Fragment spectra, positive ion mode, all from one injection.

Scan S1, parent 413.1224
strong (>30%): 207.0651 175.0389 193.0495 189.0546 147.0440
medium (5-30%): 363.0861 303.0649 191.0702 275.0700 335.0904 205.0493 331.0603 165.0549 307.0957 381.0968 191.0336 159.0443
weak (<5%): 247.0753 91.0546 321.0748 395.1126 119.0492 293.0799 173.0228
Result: Ion formula probably C22H21O8+. Estimated probability 0.59. It comes off at 297 s.
Annotated peaks: 91.0546 C7H7+; 147.0440 C9H7O2+; 159.0443 C10H7O2+; 165.0549 C9H9O3+; 175.0389 C10H7O3+; 189.0546 C11H9O3+; 191.0336 C10H7O4+; 191.0702 C11H11O3+; 193.0495 C10H9O4+; 205.0493 C11H9O4+; 207.0651 C11H11O4+; 247.0753 C17H11O2+; 275.0700 C18H11O3+; 303.0649 C19H11O4+; 331.0603 C20H11O5+; 363.0861 C21H15O6+; 381.0968 C21H17O7+; 395.1126 C22H19O7+

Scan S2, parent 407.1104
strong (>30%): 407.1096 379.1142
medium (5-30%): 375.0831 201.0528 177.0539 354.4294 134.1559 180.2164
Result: Ion formula probably C21H20NaO7+. This scan alone may not settle the call. It comes off at 288 s.

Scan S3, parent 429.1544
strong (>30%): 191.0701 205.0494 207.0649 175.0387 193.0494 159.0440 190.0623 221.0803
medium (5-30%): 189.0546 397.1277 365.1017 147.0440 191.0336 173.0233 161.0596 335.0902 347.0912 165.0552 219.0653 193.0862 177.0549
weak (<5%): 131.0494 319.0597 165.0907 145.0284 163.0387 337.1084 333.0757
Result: C23H25O8+; most likely C23H24O8 as [M+H]+. No structure assigned. Estimated probability 0.84. It comes off at 298 s.
Annotated peaks: 131.0494 C9H7O+; 147.0440 C9H7O2+; 159.0440 C10H7O2+; 161.0596 C10H9O2+; 165.0552 C9H9O3+; 175.0387 C10H7O3+; 177.0549 C10H9O3+; 189.0546 C11H9O3+; 190.0623 C11H10O3+•; 191.0336 C10H7O4+; 191.0701 C11H11O3+; 193.0494 C10H9O4+; 193.0862 C11H13O3+; 205.0494 C11H9O4+; 207.0649 C11H11O4+; 219.0653 C12H11O4+; 221.0803 C12H13O4+; 347.0912 C21H15O5+; 365.1017 C21H17O6+; 397.1277 C22H21O7+
Ranked candidates for C23H24O8 [M+H]+: 18% COC(=O)C=Cc1ccc(OCOc2ccc(C=CC(=O)OC)cc2OC)c(OC)c1; 7% COC(=O)C=Cc1cc(OC)c2c(c1)C(C(=O)OC)C(c1ccc(OC)c(OC)c1)O2; 75% none of these

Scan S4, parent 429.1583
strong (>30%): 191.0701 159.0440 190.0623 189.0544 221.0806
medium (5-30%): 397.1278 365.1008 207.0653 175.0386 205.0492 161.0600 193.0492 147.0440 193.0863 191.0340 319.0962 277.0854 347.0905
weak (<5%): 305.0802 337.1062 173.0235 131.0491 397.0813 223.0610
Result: Candidate ion formulas, none certain: C21H25N4O4S+ (85% of fragment height). It comes off at 300 s.

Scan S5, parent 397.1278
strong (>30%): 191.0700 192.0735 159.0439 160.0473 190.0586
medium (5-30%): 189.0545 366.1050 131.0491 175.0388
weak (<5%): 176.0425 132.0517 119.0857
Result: Ion formula probably C22H21O7+. Much of the strong signal is not assigned to this ion. It comes off at 286 s.

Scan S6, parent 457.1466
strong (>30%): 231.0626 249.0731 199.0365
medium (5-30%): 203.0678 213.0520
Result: C22H26NaO9+; most likely C22H26O9 as [M+Na]+. No structure assigned. Estimated probability 0.82. It comes off at 289 s.
Annotated peaks: 199.0365 C10H8NaO3+; 203.0678 C10H12NaO3+; 213.0520 C11H10NaO3+; 231.0626 C11H12NaO4+; 249.0731 C11H14NaO5+

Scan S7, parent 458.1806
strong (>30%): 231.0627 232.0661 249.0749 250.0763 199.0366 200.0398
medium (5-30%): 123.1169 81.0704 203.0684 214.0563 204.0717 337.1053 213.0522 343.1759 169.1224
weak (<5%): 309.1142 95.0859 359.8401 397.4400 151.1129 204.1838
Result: Ion formula probably C24H28NO8+. This scan alone may not settle the call. Much of the strong signal is not assigned to this ion. It comes off at 289 s.

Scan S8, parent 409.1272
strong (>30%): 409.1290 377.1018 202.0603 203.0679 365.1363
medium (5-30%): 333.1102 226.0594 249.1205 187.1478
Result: The ion is C23H21O7+. This scan alone may not settle the call. It comes off at 293 s.

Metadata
Sample origin: Stachytarpheta cayennensis
MS platform: Q Exactive
Extract: methanol-water (4:1)
Latitude and longitude as deposited: 21.62 N, 158.01 W
Method: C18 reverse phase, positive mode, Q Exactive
Material: plant
Project: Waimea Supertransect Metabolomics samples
